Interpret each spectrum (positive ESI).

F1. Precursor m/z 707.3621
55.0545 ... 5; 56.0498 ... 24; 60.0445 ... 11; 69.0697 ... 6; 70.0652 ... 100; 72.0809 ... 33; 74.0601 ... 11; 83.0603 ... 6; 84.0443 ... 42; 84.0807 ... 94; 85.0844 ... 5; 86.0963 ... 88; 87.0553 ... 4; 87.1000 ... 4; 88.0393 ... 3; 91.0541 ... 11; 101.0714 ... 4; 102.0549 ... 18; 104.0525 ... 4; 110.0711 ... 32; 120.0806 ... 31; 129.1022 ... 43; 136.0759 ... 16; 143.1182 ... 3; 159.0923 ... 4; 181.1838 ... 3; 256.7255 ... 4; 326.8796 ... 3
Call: Low-mass fragments fit 136.0759 C8H10NO+, 129.1022 C6H13N2O+, 120.0806 C8H10N+, 110.0711 C5H8N3+, 102.0549 C4H8NO2+, 91.0541 C7H7+, 86.0963 C5H12N+, 84.0807 C5H10N+, 84.0443 C4H6NO+, 83.0603 C4H7N2+, 74.0601 C3H8NO+, 72.0809 C4H10N+, 70.0652 C4H8N+, 69.0697 C5H9+, 60.0445 C2H6NO+, 56.0498 C3H6N+. Possible markers: 136.0759 (tyrosine immonium), 120.0806 (phenylalanine immonium), 110.0711 (histidine immonium). tR 359 s.

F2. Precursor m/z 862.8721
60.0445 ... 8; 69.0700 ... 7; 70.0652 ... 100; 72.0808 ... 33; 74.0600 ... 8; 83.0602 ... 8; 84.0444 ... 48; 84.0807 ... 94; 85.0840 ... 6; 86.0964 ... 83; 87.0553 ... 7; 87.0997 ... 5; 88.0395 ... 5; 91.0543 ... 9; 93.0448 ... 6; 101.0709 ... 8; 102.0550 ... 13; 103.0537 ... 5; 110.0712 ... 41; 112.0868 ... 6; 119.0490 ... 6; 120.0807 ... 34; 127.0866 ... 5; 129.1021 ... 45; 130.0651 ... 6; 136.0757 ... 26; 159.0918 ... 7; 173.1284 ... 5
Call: Low-mass fragments fit 173.1284 C8H17N2O2+, 159.0918 C10H11N2+, 136.0757 C8H10NO+, 130.0651 C9H8N+, 129.1021 C6H13N2O+, 120.0807 C8H10N+, 112.0868 C5H10N3+, 110.0712 C5H8N3+, 102.0550 C4H8NO2+, 101.0709 C4H9N2O+, 93.0448 C5H5N2+, 91.0543 C7H7+, 87.0553 C3H7N2O+, 86.0964 C5H12N+, 84.0807 C5H10N+, 84.0444 C4H6NO+, 83.0602 C4H7N2+, 74.0600 C3H8NO+, 72.0808 C4H10N+, 70.0652 C4H8N+, 69.0700 C5H9+, 60.0445 C2H6NO+. Possible markers: 136.0757 (tyrosine immonium), 120.0807 (phenylalanine immonium), 110.0712 (histidine immonium). tR 360 s.

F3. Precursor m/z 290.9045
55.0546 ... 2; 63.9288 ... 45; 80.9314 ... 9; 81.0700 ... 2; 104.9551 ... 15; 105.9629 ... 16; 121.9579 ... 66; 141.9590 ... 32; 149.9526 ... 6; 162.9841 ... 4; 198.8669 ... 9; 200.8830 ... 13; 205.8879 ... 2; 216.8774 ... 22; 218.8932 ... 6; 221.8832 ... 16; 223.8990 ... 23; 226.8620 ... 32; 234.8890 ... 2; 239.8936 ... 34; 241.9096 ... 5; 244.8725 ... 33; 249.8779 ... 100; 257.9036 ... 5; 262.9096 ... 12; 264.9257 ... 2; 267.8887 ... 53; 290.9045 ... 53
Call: Likely inorganic or metal-containing ion. tR 348 s.

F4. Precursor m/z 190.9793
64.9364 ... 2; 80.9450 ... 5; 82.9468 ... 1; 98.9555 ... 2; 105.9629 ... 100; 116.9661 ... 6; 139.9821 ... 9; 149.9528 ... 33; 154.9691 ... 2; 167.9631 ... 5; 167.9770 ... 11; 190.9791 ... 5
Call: Likely inorganic or metal-containing ion. tR 373 s.

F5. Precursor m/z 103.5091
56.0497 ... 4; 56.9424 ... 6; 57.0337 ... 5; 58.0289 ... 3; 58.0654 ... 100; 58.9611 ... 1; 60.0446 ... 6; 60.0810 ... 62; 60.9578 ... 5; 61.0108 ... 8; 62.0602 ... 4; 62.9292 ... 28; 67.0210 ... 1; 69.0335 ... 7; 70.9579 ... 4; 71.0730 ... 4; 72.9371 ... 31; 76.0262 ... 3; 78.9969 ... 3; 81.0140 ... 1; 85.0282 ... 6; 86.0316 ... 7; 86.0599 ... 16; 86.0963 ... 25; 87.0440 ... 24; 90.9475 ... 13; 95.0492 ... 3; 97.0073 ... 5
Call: Unassigned. tR 408 s.

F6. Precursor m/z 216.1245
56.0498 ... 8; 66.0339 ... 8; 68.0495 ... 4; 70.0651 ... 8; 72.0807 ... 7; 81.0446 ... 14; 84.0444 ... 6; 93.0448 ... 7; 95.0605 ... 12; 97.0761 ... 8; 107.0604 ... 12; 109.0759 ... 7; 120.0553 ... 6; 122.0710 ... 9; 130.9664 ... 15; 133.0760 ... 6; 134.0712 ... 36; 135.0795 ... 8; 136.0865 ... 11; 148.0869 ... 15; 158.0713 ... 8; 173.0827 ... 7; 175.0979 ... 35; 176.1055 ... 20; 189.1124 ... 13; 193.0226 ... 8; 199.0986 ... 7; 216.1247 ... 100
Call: Ion formula probably C11H14N5+. tR 327 s.
Fragment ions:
  56.0498 C3H6N+ loss of C8H8N4
  66.0339 C4H4N+ loss of C7H10N4
  68.0495 C4H6N+ loss of C7H8N4
  70.0651 C4H8N+ loss of C7H6N4
  72.0807 C4H10N+ loss of C7H4N4
  81.0446 C4H5N2+ loss of C7H9N3
  93.0448 C5H5N2+ loss of C6H9N3
  95.0605 C5H7N2+ loss of C6H7N3
  97.0761 C5H9N2+ loss of C6H5N3
  107.0604 C6H7N2+ loss of C5H7N3
  109.0759 C6H9N2+ loss of C5H5N3
  120.0553 C6H6N3+ loss of C5H8N2
  122.0710 C6H8N3+ loss of C5H6N2
  133.0760 C8H9N2+ loss of C3H5N3
  134.0712 C7H8N3+ loss of C4H6N2
  135.0795 C7H9N3+•
  136.0865 C7H10N3+ loss of C4H4N2
  148.0869 C8H10N3+ loss of C3H4N2
  158.0713 C9H8N3+ loss of C2H6N2
  173.0827 C9H9N4+ loss of C2H5N
  175.0979 C9H11N4+ loss of C2H3N
  176.1055 C9H12N4+•
  189.1124 C10H13N4+ loss of HCN
  199.0986 C11H11N4+ loss of NH3
  216.1247 C11H14N5+ (precursor)

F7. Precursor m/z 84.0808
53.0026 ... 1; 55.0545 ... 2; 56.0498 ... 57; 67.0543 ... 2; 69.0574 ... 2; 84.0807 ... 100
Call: Composition C5H10N+; not identified further. A better scan would help confirm this. tR 368 s.
Fragment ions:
  56.0498 C3H6N+ loss of C2H4
  84.0807 C5H10N+ (precursor)

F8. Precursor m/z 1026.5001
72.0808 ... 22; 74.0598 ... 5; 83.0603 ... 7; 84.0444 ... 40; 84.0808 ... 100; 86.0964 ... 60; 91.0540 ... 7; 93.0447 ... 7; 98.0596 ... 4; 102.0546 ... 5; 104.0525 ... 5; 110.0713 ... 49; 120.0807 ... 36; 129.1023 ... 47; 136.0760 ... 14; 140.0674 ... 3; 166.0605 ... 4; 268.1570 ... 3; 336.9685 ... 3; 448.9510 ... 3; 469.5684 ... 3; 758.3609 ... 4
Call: Low-mass fragments fit 136.0760 C8H10NO+, 129.1023 C6H13N2O+, 120.0807 C8H10N+, 110.0713 C5H8N3+, 93.0447 C5H5N2+, 91.0540 C7H7+, 86.0964 C5H12N+, 84.0808 C5H10N+, 84.0444 C4H6NO+, 83.0603 C4H7N2+, 72.0808 C4H10N+. Possible markers: 120.0807 (phenylalanine immonium), 110.0713 (histidine immonium), 86.0964 (leucine or isoleucine immonium). tR 374 s.

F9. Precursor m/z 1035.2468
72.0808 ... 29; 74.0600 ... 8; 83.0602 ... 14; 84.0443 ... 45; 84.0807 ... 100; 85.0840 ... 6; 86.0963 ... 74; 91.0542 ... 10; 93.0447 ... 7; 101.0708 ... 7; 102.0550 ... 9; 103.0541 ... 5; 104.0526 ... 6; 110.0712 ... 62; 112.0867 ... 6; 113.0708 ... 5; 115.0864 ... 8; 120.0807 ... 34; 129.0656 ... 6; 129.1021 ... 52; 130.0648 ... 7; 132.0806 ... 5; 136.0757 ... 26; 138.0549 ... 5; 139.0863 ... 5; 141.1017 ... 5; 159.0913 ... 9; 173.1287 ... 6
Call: Low-mass fragments fit 173.1287 C8H17N2O2+, 159.0913 C10H11N2+, 136.0757 C8H10NO+, 132.0806 C9H10N+, 130.0648 C9H8N+, 129.1021 C6H13N2O+, 129.0656 C5H9N2O2+, 120.0807 C8H10N+, 115.0864 C5H11N2O+, 112.0867 C5H10N3+, 110.0712 C5H8N3+, 102.0550 C4H8NO2+, 101.0708 C4H9N2O+, 93.0447 C5H5N2+, 91.0542 C7H7+, 86.0963 C5H12N+, 84.0807 C5H10N+, 84.0443 C4H6NO+, 83.0602 C4H7N2+, 74.0600 C3H8NO+, 72.0808 C4H10N+. Possible markers: 136.0757 (tyrosine immonium), 120.0807 (phenylalanine immonium), 110.0712 (histidine immonium). tR 360 s.

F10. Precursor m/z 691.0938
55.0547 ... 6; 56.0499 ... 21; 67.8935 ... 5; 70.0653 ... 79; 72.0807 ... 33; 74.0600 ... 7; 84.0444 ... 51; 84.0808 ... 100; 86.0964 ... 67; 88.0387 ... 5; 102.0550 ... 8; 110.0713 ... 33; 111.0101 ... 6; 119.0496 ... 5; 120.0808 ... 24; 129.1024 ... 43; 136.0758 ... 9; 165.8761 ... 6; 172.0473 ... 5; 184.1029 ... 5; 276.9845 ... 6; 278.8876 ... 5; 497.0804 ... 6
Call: Low-mass fragments fit 136.0758 C8H10NO+, 129.1024 C6H13N2O+, 120.0808 C8H10N+, 110.0713 C5H8N3+, 102.0550 C4H8NO2+, 88.0387 C3H6NO2+, 86.0964 C5H12N+, 84.0808 C5H10N+, 84.0444 C4H6NO+, 74.0600 C3H8NO+, 72.0807 C4H10N+, 70.0653 C4H8N+, 56.0499 C3H6N+, 55.0547 C4H7+. Possible markers: 120.0808 (phenylalanine immonium), 110.0713 (histidine immonium), 86.0964 (leucine or isoleucine immonium). tR 373 s.

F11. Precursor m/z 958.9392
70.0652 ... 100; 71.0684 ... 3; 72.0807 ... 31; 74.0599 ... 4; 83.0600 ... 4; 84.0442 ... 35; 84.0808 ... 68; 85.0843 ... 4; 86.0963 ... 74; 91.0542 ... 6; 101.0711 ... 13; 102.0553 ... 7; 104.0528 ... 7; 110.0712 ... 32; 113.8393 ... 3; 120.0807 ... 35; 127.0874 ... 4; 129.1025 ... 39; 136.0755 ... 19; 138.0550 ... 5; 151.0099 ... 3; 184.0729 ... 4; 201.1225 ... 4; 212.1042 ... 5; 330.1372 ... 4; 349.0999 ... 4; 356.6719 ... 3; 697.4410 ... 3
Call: Low-mass fragments fit 136.0755 C8H10NO+, 129.1025 C6H13N2O+, 120.0807 C8H10N+, 110.0712 C5H8N3+, 102.0553 C4H8NO2+, 101.0711 C4H9N2O+, 91.0542 C7H7+, 86.0963 C5H12N+, 84.0808 C5H10N+, 84.0442 C4H6NO+, 72.0807 C4H10N+, 70.0652 C4H8N+. Possible markers: 136.0755 (tyrosine immonium), 120.0807 (phenylalanine immonium), 110.0712 (histidine immonium). tR 350 s.

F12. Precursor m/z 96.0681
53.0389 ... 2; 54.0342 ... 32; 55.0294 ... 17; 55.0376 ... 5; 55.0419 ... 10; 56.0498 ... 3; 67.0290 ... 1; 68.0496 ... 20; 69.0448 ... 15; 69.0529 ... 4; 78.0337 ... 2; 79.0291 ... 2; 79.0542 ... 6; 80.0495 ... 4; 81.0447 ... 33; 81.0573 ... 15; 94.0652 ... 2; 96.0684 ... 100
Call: Low-mass fragments fit 81.0447 C4H5N2+, 80.0495 C5H6N+, 69.0448 C3H5N2+, 68.0496 C4H6N+, 56.0498 C3H6N+, 55.0294 C2H3N2+, 54.0342 C3H4N+, 53.0389 C4H5+. tR 318 s.

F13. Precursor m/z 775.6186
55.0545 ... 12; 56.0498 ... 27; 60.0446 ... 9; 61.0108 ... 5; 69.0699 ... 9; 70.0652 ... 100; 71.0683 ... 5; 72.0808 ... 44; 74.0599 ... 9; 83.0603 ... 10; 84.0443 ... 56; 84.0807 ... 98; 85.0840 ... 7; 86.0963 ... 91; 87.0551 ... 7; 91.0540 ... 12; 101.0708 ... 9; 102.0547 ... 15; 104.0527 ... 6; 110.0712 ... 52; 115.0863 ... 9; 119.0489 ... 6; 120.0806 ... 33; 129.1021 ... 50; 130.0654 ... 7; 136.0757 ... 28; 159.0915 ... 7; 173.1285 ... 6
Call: Low-mass fragments fit 173.1285 C8H17N2O2+, 159.0915 C10H11N2+, 136.0757 C8H10NO+, 130.0654 C9H8N+, 129.1021 C6H13N2O+, 120.0806 C8H10N+, 115.0863 C5H11N2O+, 110.0712 C5H8N3+, 102.0547 C4H8NO2+, 101.0708 C4H9N2O+, 91.0540 C7H7+, 87.0551 C3H7N2O+, 86.0963 C5H12N+, 84.0807 C5H10N+, 84.0443 C4H6NO+, 83.0603 C4H7N2+, 74.0599 C3H8NO+, 72.0808 C4H10N+, 70.0652 C4H8N+, 69.0699 C5H9+, 60.0446 C2H6NO+, 56.0498 C3H6N+, 55.0545 C4H7+. Possible markers: 136.0757 (tyrosine immonium), 120.0806 (phenylalanine immonium), 110.0712 (histidine immonium). tR 367 s.

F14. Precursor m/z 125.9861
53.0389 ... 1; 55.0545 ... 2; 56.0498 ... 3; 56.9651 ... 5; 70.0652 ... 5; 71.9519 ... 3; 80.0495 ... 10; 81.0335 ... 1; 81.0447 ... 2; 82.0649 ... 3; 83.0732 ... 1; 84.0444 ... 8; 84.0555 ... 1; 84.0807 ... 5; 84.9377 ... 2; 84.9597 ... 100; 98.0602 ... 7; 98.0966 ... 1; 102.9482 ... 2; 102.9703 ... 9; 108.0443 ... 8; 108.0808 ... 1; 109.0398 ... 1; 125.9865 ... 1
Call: Likely calcium adduct ion: CaC3H4NO2+. tR 450 s.

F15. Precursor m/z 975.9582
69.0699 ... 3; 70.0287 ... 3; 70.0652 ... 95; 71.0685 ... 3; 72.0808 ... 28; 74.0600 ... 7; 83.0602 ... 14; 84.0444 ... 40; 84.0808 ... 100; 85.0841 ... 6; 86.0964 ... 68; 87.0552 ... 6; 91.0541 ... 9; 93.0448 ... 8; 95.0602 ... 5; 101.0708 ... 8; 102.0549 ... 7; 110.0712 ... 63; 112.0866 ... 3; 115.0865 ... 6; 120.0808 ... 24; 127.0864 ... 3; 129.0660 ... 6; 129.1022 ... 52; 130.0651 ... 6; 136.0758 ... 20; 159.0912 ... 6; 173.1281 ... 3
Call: Low-mass fragments fit 159.0912 C10H11N2+, 136.0758 C8H10NO+, 130.0651 C9H8N+, 129.1022 C6H13N2O+, 129.0660 C5H9N2O2+, 120.0808 C8H10N+, 115.0865 C5H11N2O+, 110.0712 C5H8N3+, 102.0549 C4H8NO2+, 101.0708 C4H9N2O+, 95.0602 C5H7N2+, 93.0448 C5H5N2+, 91.0541 C7H7+, 87.0552 C3H7N2O+, 86.0964 C5H12N+, 84.0808 C5H10N+, 84.0444 C4H6NO+, 83.0602 C4H7N2+, 74.0600 C3H8NO+, 72.0808 C4H10N+, 70.0652 C4H8N+. Possible markers: 136.0758 (tyrosine immonium), 120.0808 (phenylalanine immonium), 110.0712 (histidine immonium). tR 371 s.

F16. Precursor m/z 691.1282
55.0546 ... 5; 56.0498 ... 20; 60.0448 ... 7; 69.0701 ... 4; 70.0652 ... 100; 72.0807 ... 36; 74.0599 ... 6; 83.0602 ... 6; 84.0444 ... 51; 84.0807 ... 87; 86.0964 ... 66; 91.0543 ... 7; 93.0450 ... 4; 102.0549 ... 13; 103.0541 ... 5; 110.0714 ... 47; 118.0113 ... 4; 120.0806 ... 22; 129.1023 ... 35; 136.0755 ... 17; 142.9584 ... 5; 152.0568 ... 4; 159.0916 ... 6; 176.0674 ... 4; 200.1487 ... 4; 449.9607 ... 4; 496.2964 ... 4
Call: Low-mass fragments fit 159.0916 C10H11N2+, 136.0755 C8H10NO+, 129.1023 C6H13N2O+, 120.0806 C8H10N+, 110.0714 C5H8N3+, 103.0541 C8H7+, 102.0549 C4H8NO2+, 91.0543 C7H7+, 86.0964 C5H12N+, 84.0807 C5H10N+, 84.0444 C4H6NO+, 83.0602 C4H7N2+, 74.0599 C3H8NO+, 72.0807 C4H10N+, 70.0652 C4H8N+, 60.0448 C2H6NO+, 56.0498 C3H6N+, 55.0546 C4H7+. Possible markers: 136.0755 (tyrosine immonium), 120.0806 (phenylalanine immonium), 110.0714 (histidine immonium). tR 370 s.

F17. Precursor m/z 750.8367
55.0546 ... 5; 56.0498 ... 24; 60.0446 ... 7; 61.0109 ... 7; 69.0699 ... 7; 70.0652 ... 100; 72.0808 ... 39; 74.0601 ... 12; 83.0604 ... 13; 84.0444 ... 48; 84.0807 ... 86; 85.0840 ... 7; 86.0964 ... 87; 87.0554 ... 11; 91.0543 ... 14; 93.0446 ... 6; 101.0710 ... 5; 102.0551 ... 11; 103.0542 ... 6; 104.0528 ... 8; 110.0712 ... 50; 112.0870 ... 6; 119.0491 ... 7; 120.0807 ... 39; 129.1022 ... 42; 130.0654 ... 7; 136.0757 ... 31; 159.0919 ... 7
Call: Low-mass fragments fit 159.0919 C10H11N2+, 136.0757 C8H10NO+, 130.0654 C9H8N+, 129.1022 C6H13N2O+, 120.0807 C8H10N+, 112.0870 C5H10N3+, 110.0712 C5H8N3+, 103.0542 C8H7+, 102.0551 C4H8NO2+, 101.0710 C4H9N2O+, 93.0446 C5H5N2+, 91.0543 C7H7+, 87.0554 C3H7N2O+, 86.0964 C5H12N+, 84.0807 C5H10N+, 84.0444 C4H6NO+, 83.0604 C4H7N2+, 74.0601 C3H8NO+, 72.0808 C4H10N+, 70.0652 C4H8N+, 69.0699 C5H9+, 60.0446 C2H6NO+, 56.0498 C3H6N+, 55.0546 C4H7+. Possible markers: 136.0757 (tyrosine immonium), 120.0807 (phenylalanine immonium), 110.0712 (histidine immonium). tR 361 s.

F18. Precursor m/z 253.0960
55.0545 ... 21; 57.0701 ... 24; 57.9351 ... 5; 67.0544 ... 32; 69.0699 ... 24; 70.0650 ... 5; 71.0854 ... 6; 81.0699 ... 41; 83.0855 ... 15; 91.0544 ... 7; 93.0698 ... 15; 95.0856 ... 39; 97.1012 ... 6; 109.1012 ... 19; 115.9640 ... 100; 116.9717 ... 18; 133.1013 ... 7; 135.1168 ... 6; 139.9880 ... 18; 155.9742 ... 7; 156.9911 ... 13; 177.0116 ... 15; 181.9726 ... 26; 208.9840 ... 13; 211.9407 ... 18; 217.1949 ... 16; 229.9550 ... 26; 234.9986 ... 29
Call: Low-mass fragments fit 133.1013 C10H13+, 97.1012 C7H13+, 95.0856 C7H11+, 93.0698 C7H9+, 91.0544 C7H7+, 83.0855 C6H11+, 81.0699 C6H9+, 71.0854 C5H11+, 70.0650 C4H8N+, 69.0699 C5H9+, 67.0544 C5H7+, 57.0701 C4H9+, 55.0545 C4H7+. tR 346 s.

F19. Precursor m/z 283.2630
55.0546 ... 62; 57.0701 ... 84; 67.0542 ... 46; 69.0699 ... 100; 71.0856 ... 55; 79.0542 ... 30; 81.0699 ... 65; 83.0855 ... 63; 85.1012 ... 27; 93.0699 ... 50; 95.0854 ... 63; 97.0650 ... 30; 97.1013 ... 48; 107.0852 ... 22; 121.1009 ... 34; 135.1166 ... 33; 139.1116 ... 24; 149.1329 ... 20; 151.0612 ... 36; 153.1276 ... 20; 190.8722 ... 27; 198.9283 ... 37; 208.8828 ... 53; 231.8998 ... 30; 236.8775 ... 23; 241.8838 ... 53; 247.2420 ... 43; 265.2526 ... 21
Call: Neutral losses: H2O to 265.2526, 2 H2O to 247.2420. Low-mass fragments fit 153.1276 C10H17O+, 139.1116 C9H15O+, 97.1013 C7H13+, 97.0650 C6H9O+, 95.0854 C7H11+, 85.1012 C6H13+, 83.0855 C6H11+, 81.0699 C6H9+, 79.0542 C6H7+, 71.0856 C5H11+, 69.0699 C5H9+, 67.0542 C5H7+, 57.0701 C4H9+, 55.0546 C4H7+. tR 408 s.

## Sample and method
Source: Mus musculus
Mass spectrometer: Q Exactive
Preparation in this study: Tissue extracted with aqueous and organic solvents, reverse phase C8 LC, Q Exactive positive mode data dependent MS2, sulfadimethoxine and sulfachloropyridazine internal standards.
Treatment: uninfected control
Distance from anus: 25 cm
Method: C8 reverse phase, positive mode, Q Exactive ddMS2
Health: healthy
Material: small intestine tissue
Time: 12 days post infection
Setting: jejunum
Study: Mice GIMap Small-Intestine Positive
Accession: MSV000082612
